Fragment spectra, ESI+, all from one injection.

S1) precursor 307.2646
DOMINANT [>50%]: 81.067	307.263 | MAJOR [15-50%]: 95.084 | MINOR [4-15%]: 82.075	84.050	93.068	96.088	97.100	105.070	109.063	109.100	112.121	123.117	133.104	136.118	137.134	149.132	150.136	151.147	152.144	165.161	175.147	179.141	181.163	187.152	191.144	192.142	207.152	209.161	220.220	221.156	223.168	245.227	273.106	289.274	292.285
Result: Composition C20H35O2+; not identified further. RT = 10.2 min

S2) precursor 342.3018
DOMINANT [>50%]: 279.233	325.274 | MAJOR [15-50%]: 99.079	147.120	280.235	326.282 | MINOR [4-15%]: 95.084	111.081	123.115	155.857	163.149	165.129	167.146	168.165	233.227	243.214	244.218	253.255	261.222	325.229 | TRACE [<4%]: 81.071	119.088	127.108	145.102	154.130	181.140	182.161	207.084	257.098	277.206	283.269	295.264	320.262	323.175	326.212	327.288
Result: A weak lead: FA 18:2;O ethyl ester, C20H36O3, [M+NH4]+. RT = 10.1 min.
Assigned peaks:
  95.084 C7H11+
  111.081 C7H11O+
  123.115 C9H15+
  233.227 C17H29+
  261.222 C18H29O+
  279.233 C18H31O2+
  325.274 C20H37O3+

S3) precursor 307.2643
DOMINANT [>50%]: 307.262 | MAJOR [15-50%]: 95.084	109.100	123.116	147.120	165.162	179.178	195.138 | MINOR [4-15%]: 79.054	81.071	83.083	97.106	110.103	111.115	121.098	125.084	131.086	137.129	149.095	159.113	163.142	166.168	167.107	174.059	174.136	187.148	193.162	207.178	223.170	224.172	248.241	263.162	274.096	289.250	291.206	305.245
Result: Composition C20H35O2+; not identified further. RT = 10.2 min

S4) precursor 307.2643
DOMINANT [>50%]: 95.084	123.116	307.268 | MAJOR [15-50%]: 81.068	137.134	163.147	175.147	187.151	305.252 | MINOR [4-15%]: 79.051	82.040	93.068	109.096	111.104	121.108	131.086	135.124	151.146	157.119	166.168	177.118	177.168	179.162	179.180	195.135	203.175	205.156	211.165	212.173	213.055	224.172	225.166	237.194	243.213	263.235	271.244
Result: Ranked ion formulas (unconfirmed): C20H35O2+ (score 0.72, explains 42%). If right, neutral C20H34O2, [M+H]+. Assuming C20H35O2+: main product ions: 263.235 C18H31O+, 179.180 C13H23+, 175.147 C13H19+, 163.147 C12H19+, 131.086 C10H11+, 123.116 C9H15+, 95.084 C7H11+. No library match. RT = 10.2 min

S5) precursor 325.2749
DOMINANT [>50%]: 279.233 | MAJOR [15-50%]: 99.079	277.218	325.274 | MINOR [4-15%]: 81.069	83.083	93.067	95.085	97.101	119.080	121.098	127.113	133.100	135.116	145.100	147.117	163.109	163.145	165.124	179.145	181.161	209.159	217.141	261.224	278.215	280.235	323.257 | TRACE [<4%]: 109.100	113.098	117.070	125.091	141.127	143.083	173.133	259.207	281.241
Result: Composition C20H37O3+; not identified further. This scan alone may not settle the call. RT = 10.1 min

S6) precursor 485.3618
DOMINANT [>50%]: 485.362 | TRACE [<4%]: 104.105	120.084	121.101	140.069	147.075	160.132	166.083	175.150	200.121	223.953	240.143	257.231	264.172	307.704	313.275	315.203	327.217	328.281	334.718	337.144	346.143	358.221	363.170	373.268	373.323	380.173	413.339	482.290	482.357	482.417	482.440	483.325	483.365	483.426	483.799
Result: Best ion formula, uncertain: C29H50NaO4+. This ion alone may not settle the call. RT = 10.2 min

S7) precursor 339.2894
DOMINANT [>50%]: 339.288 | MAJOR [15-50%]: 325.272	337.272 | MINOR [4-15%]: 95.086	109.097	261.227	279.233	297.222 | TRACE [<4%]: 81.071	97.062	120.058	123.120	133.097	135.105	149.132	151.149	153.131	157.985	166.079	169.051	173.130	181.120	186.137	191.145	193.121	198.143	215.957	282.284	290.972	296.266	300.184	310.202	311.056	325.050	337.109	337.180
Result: C21H39O3+; most likely C21H38O3 as [M+H]+. No structure assigned. RT = 10.3 min

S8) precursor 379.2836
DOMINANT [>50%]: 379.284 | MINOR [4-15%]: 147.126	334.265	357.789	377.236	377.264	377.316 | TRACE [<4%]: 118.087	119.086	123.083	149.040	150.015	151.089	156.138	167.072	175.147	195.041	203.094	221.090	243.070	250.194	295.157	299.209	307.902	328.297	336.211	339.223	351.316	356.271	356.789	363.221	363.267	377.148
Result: Composition C21H40NaO4+; not identified further. This scan alone may not settle the call. RT = 10.3 min

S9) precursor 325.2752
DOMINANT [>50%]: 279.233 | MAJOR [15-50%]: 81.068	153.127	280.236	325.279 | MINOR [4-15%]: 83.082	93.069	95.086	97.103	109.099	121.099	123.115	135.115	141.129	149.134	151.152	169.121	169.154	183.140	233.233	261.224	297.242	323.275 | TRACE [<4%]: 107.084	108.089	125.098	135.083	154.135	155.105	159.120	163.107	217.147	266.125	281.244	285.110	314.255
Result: Composition C20H37O3+; not identified further. This scan alone may not settle the call. RT = 10.3 min.
Assigned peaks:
  93.069 C7H9+
  95.086 C7H11+
  153.127 C10H17O+
  279.233 C18H31O2+
  297.242 C18H33O3+

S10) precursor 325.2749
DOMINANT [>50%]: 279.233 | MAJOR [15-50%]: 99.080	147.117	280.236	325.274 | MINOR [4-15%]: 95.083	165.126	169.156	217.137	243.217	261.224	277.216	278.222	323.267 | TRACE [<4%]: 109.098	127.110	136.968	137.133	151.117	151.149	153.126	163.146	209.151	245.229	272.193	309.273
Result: Composition C20H37O3+; not identified further. This scan alone may not settle the call. RT = 10.2 min.
Assigned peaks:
  99.080 C6H11O+
  147.117 C11H15+
  165.126 C11H17O+
  277.216 C18H29O2+
  278.222 C18H30O2+•
  279.233 C18H31O2+

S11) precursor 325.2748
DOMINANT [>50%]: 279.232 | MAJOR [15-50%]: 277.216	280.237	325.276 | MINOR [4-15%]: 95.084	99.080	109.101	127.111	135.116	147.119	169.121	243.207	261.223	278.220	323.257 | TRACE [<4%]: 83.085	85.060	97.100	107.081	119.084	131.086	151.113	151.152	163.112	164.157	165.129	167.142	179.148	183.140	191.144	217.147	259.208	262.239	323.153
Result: A weak lead: FA 18:2;O ethyl ester, C20H36O3, [M+H]+. RT = 10.2 min.
Assigned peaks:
  99.080 C6H11O+
  109.101 C8H13+
  127.111 C8H15O+
  135.116 C10H15+
  169.121 C10H17O2+
  261.223 C18H29O+
  277.216 C18H29O2+
  279.232 C18H31O2+
  325.276 C20H37O3+ (precursor)

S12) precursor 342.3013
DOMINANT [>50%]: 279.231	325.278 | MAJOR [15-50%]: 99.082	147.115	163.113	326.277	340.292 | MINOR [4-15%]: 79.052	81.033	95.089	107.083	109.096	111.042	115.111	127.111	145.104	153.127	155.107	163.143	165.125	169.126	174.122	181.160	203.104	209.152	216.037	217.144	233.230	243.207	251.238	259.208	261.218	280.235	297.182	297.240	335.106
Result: Composition C20H40NO3+; not identified further. RT = 10.2 min

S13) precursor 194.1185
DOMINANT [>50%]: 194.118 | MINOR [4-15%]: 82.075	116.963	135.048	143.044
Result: Best ion formula, uncertain: C11H16NO2+. This scan alone may not settle the call. RT = 10.3 min

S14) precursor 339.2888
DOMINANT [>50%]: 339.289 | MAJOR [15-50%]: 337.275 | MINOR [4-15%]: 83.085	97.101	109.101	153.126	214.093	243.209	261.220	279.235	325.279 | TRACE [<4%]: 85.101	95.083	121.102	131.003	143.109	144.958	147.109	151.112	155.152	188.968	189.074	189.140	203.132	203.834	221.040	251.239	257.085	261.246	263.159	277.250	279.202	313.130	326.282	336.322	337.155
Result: Best ion formula, uncertain: C21H39O3+. RT = 10.2 min

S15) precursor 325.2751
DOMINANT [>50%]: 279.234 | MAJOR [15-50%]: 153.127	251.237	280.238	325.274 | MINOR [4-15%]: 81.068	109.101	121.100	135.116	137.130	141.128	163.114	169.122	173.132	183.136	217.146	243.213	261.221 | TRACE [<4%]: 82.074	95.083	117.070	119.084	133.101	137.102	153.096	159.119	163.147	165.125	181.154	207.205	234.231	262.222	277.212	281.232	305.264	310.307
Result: Composition C20H37O3+; not identified further. This scan alone may not settle the call. RT = 10.2 min

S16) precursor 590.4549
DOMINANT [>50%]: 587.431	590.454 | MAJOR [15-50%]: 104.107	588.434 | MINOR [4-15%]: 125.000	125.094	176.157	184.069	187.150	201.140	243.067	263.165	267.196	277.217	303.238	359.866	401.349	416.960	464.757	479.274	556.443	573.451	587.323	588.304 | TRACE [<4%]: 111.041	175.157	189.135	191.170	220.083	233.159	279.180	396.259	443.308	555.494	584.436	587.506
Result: Best ion formula, uncertain: C32H65NO6P+. RT = 10.2 min

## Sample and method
Organism or sample type: Mus musculus
Mass spectrometer: maXis
Preparation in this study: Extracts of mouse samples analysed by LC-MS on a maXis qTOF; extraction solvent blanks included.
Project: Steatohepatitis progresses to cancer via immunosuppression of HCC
Keywords: HCC, NAFLD, NASH
